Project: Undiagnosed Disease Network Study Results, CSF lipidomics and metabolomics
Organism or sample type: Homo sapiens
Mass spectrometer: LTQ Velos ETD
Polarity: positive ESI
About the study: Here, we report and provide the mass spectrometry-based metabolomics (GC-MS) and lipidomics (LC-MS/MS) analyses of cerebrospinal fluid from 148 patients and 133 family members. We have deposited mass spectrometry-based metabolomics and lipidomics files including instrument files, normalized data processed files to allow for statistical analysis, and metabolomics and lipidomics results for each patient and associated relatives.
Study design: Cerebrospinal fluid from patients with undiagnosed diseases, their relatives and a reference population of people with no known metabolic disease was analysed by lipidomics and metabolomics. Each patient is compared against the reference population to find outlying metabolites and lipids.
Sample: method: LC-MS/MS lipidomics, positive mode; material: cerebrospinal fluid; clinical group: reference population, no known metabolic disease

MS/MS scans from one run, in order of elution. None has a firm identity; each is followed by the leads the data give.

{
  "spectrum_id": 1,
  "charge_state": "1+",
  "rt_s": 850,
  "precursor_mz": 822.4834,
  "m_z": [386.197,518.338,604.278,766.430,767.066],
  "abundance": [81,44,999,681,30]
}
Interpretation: Tentative composition C48H69KN3O6+. Another ion of the same compound would help confirm this. Confidence 0.66.
Peak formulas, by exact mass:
- 386.197 = C22H28NO5+
- 604.278 = C32H43KN3O6+
- 766.430 = C45H63KN2O6+•

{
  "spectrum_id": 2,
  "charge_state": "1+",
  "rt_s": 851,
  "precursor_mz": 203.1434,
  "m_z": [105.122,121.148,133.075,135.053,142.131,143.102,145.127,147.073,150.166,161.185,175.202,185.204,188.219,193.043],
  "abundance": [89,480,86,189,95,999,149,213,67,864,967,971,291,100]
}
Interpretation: Tentative composition C14H19O+. A better scan would help confirm this.

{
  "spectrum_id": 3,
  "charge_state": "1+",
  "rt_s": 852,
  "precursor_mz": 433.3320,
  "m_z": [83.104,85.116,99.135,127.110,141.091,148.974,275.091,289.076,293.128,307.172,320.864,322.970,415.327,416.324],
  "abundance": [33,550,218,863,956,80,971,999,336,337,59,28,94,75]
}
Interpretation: Tentative composition C27H45O4+. A better scan would help confirm this. Some main peaks are unassigned, so the spectrum may be mixed.
